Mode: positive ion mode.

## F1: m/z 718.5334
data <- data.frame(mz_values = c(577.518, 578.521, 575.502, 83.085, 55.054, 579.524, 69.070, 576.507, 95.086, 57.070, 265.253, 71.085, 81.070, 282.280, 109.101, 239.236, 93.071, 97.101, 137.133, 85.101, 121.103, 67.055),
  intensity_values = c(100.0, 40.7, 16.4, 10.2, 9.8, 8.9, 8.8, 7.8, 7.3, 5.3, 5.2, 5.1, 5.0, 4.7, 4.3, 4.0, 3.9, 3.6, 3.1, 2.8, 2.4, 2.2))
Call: Low-mass fragments fit 95.086 C7H11+, 69.070 C5H9+, 57.070 C4H9+, 55.054 C4H7+. RT = 1134 s

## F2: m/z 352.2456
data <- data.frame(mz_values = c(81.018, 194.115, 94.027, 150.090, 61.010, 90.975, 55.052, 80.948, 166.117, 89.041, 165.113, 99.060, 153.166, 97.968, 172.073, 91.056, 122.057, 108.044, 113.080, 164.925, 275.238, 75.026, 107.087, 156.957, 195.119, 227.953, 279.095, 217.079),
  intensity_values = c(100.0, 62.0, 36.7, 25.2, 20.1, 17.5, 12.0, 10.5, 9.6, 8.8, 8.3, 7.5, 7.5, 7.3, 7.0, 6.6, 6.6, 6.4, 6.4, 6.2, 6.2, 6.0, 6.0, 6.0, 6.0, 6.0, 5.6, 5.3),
  assignment = c("CH5O4+", "C9H17NNaO2+", "C3H5NNaO+", "C7H13NNaO+", NA, NA, NA, NA, NA, NA, "C7H17O4+", NA, NA, NA, NA, NA, "C5H9NNaO+", "C6H6NO+", NA, NA, NA, NA, NA, NA, NA, NA, NA, NA))
Call: Likely formula C18H35NO4 ([M+Na]+, ion C18H35NNaO4+). RT = 1134 s.
Candidates for C18H35NO4 [M+Na]+, with the chance of each: CCCCCCCCC1OOC(CCCCCCCC(N)=O)O1 (in silico): 0.19; none of these: 0.81

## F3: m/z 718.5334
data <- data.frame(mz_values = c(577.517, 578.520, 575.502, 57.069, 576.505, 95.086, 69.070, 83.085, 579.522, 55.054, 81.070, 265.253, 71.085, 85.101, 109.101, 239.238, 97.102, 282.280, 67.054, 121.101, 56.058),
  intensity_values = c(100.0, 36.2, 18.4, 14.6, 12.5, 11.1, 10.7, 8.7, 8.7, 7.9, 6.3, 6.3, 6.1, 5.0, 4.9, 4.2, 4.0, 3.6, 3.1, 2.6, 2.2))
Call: Low-mass fragments fit 95.086 C7H11+, 83.085 C6H11+, 81.070 C6H9+, 71.085 C5H11+, 69.070 C5H9+, 57.069 C4H9+, 55.054 C4H7+. RT = 1134 s

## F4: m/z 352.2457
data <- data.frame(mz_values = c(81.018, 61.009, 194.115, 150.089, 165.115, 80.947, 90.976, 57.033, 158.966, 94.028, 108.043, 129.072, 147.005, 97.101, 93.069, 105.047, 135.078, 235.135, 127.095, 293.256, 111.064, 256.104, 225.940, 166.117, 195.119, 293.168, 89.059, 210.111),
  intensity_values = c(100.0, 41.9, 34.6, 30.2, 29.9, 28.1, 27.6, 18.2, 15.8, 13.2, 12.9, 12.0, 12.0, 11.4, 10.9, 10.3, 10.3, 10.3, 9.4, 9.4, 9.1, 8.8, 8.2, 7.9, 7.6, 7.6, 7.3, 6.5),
  assignment = c("CH5O4+", NA, "C9H17NNaO2+", "C7H13NNaO+", "C10H15NO+•", NA, NA, "C3H5O+", NA, NA, NA, NA, NA, "C7H13+", NA, NA, "C7H12NaO+", NA, NA, NA, NA, NA, NA, NA, NA, NA, NA, NA))
Call: Tentative composition C18H35NNaO4+. RT = 1134 s.
Candidates for C18H35NO4 [M+Na]+, with the chance of each: CCCCCCCCC1OOC(CCCCCCCC(N)=O)O1 (in silico): 0.14; none of these: 0.86

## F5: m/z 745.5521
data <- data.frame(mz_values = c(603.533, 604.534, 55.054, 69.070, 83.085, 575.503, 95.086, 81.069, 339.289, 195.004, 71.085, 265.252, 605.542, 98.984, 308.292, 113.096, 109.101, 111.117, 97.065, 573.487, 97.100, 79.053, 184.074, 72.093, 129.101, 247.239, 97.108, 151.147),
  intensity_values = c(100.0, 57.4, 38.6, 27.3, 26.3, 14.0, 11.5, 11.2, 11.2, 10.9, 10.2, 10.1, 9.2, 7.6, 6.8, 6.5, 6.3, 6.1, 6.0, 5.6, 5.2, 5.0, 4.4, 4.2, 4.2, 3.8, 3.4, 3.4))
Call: Formula candidates: C47H73N2O5+ (85% of fragment height). Losses from the precursor: C2H8NO4P to 604.534. Low-mass fragments fit 113.096 C7H13O+, 111.117 C8H15+, 109.101 C8H13+, 97.065 C6H9O+, 83.085 C6H11+, 71.085 C5H11+, 69.070 C5H9+, 55.054 C4H7+. RT = 1135 s

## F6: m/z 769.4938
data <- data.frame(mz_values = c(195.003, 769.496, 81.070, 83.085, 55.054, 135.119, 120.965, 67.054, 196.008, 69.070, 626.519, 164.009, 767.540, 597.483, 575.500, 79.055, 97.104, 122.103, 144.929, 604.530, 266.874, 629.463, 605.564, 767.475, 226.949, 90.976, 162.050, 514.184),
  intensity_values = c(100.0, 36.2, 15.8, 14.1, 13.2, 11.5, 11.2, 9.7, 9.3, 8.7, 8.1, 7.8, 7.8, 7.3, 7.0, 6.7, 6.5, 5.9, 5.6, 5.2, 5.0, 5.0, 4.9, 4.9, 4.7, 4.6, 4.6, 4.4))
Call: Low-mass fragments fit 81.070 C6H9+, 79.055 C6H7+, 69.070 C5H9+, 55.054 C4H7+. RT = 1135 s

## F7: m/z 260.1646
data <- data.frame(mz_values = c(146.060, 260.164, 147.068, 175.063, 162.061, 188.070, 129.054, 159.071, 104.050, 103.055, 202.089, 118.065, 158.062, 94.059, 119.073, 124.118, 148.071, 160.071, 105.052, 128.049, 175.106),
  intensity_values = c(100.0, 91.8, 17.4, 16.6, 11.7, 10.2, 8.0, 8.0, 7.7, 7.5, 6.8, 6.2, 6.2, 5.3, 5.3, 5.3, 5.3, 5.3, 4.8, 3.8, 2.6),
  assignment = c("C9H8NO+", "precursor", "C9H9NO+•", "C10H9NO2+•", NA, "C11H10NO2+ (loss of C5H12)", NA, NA, "C7H6N+", NA, NA, "C8H8N+", NA, NA, NA, NA, NA, NA, NA, NA, NA))
Call: [M+H]+ of C16H21NO2; best candidate, uncertain: 2-heptyl-3-hydroxy-4(1H)-Quinolone, CCCCCCCc1nc2ccccc2c(O)c1O. Class: Quinolines and derivatives. RT = 1136 s.
Candidates for C16H21NO2 [M+H]+, with the chance of each: 2-heptyl-3-hydroxy-4(1H)-Quinolone, CCCCCCCc1nc2ccccc2c(O)c1O: 0.67; none of these: 0.33

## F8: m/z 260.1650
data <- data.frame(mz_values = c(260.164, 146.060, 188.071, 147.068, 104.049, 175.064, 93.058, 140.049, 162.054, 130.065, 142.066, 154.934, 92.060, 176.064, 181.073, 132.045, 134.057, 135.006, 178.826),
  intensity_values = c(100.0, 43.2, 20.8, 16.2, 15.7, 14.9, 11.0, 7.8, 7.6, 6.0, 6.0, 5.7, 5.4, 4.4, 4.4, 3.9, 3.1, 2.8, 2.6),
  assignment = c("precursor", "C9H8NO+", "C11H10NO2+ (loss of C5H12)", "C9H9NO+•", "C7H6N+", NA, "C6H7N+•", "C10H6N+", NA, "C9H8N+", NA, NA, NA, NA, NA, "C8H6NO+", NA, NA, NA))
Call: [M+H]+ of C16H21NO2; best candidate, uncertain: 2-heptyl-3-hydroxy-4(1H)-Quinolone, CCCCCCCc1nc2ccccc2c(O)c1O. Class: Quinolines and derivatives. RT = 1136 s.
Candidates for C16H21NO2 [M+H]+, with the chance of each: 2-heptyl-3-hydroxy-4(1H)-Quinolone, CCCCCCCc1nc2ccccc2c(O)c1O: 0.68; none of these: 0.32

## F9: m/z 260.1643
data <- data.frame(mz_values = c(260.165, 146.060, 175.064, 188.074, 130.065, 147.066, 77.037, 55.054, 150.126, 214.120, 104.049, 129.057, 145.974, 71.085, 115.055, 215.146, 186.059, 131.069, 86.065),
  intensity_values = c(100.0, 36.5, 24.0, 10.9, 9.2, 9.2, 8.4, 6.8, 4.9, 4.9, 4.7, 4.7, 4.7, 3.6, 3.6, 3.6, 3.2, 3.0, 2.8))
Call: Ion formula C16H22NO2+; adduct and structure open. A better scan would help confirm this. RT = 1137 s

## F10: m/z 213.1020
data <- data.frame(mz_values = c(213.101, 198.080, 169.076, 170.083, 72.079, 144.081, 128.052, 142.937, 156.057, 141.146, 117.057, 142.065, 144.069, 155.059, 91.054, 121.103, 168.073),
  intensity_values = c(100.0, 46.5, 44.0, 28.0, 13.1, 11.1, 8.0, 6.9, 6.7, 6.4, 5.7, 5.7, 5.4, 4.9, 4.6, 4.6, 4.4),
  assignment = c("precursor", "C12H10N2O+•", "C11H9N2+ (loss of C2H4O)", "C11H10N2+•", NA, "C10H10N+ (loss of C3H3NO)", NA, NA, "C11H8O+•", NA, "C8H7N+•", "C10H8N+ (loss of C3H5NO)", "C9H8N2+•", NA, "C7H7+", NA, NA))
Call: [M+H]+ of C13H12N2O, probably Harmine, COc1ccc2c(c1)[nH]c1c(C)nccc12. Class: Harmala alkaloids. RT = 1137 s.
Candidates for C13H12N2O [M+H]+, with the chance of each: Harmine, COc1ccc2c(c1)[nH]c1c(C)nccc12: 0.84; none of these: 0.16

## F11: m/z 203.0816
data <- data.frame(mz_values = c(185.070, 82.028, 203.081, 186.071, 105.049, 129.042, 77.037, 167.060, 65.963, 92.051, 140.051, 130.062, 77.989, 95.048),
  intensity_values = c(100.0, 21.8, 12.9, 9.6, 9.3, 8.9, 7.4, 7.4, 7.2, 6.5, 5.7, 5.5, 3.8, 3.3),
  assignment = c("C11H9N2O+ (loss of H2O)", "C4H4NO+", "precursor", NA, NA, NA, NA, "C11H7N2+ (loss of 2 H2O)", NA, NA, NA, NA, NA, NA))
Call: [M+H]+ of C11H10N2O2, probably Vasicinone, O=c1c2ccccc2nc2n1CCC2O. Class: Diazanaphthalenes. A better scan would help confirm this. RT = 1137 s.
Candidates for C11H10N2O2 [M+H]+, with the chance of each: Vasicinone, O=c1c2ccccc2nc2n1CCC2O: 0.81; none of these: 0.19

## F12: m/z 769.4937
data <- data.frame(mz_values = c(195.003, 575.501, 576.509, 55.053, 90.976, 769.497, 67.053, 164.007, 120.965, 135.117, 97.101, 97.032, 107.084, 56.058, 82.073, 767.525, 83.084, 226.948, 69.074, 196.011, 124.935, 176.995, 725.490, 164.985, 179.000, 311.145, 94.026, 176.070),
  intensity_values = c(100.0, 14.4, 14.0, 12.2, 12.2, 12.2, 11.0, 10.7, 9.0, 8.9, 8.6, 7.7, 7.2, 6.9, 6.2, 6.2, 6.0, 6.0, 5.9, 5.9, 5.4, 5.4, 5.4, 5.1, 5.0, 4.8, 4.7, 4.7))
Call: Low-mass fragments fit 135.117 C10H15+, 97.101 C7H13+. RT = 1138 s

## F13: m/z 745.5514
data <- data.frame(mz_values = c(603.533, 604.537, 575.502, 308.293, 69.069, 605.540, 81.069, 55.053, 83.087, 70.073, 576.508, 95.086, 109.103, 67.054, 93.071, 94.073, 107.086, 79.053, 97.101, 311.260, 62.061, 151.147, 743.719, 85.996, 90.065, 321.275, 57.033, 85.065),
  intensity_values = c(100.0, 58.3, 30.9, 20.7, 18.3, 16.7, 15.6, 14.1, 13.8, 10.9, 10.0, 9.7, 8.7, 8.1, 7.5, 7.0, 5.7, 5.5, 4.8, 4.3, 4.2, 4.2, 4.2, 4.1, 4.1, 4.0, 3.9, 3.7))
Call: Low-mass fragments fit 107.086 C8H11+, 81.069 C6H9+, 67.054 C5H7+. RT = 1138 s

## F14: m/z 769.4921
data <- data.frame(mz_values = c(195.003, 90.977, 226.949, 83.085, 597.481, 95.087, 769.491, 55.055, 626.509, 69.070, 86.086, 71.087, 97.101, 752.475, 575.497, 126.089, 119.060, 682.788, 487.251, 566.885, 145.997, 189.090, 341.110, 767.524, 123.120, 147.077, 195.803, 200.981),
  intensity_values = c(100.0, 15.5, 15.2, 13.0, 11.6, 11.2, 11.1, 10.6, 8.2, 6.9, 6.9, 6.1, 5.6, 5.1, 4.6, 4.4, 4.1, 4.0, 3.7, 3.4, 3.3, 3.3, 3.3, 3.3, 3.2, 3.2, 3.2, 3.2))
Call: Low-mass fragments fit 97.101 C7H13+, 83.085 C6H11+, 69.070 C5H9+. RT = 1139 s

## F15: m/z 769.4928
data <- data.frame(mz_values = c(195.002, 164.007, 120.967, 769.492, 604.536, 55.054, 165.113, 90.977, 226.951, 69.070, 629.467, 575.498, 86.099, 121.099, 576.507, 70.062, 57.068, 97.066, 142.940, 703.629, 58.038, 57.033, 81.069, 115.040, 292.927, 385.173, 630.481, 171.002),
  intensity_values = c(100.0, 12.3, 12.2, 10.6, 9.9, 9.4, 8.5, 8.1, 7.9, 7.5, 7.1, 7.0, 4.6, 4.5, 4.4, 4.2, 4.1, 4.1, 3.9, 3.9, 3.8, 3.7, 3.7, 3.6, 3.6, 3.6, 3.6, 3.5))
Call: Low-mass fragments fit 165.113 C7H17O4+, 69.070 C5H9+, 55.054 C4H7+. RT = 1140 s

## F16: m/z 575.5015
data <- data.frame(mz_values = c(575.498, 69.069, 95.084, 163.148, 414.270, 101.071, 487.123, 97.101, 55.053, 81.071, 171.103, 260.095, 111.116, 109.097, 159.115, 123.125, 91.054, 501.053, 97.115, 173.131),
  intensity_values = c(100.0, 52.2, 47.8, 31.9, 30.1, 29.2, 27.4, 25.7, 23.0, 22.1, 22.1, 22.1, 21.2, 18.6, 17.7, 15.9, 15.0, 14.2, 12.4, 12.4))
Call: Low-mass fragments fit 163.148 C12H19+, 101.071 C4H9N2O+, 97.101 C7H13+, 69.069 C5H9+. RT = 1140 s

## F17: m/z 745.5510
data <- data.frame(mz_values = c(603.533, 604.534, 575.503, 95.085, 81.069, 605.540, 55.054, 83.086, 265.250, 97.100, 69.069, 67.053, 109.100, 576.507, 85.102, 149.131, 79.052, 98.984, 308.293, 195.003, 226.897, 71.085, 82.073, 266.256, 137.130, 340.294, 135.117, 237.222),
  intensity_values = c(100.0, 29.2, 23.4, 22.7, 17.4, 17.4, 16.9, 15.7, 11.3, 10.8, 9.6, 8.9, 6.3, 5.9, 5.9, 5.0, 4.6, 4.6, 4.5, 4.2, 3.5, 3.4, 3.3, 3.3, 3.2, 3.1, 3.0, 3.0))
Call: Low-mass fragments fit 95.085 C7H11+, 83.086 C6H11+, 81.069 C6H9+, 55.054 C4H7+. RT = 1141 s

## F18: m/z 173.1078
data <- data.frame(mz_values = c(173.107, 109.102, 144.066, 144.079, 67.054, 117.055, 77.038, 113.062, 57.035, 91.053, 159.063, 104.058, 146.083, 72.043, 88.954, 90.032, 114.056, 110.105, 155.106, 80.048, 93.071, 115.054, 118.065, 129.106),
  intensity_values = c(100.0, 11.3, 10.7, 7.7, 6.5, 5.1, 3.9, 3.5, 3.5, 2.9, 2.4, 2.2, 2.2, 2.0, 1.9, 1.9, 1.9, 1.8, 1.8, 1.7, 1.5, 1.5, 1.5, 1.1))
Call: Tentative composition C11H13N2+. A better scan would help confirm this. RT = 1142 s

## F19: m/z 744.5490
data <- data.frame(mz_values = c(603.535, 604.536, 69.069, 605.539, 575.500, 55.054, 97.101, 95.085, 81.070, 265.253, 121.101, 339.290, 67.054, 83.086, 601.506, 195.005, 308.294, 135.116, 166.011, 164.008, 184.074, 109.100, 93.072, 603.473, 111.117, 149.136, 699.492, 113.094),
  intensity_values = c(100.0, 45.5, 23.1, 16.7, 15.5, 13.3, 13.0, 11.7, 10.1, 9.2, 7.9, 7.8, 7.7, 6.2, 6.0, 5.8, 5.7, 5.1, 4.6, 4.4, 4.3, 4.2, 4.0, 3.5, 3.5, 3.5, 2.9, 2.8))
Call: Low-mass fragments fit 121.101 C9H13+, 97.101 C7H13+, 95.085 C7H11+, 83.086 C6H11+, 81.070 C6H9+, 69.069 C5H9+, 67.054 C5H7+, 55.054 C4H7+. RT = 1143 s

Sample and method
Species: Pseudomonas aeruginosa
MS platform: timsTOF Pro
Time: grown to OD600 about 2
Extract: methanol
Method: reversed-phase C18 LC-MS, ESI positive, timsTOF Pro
Medium: LB medium
Material: bacterial cell pellet
Strain: isolate ESP083
Project: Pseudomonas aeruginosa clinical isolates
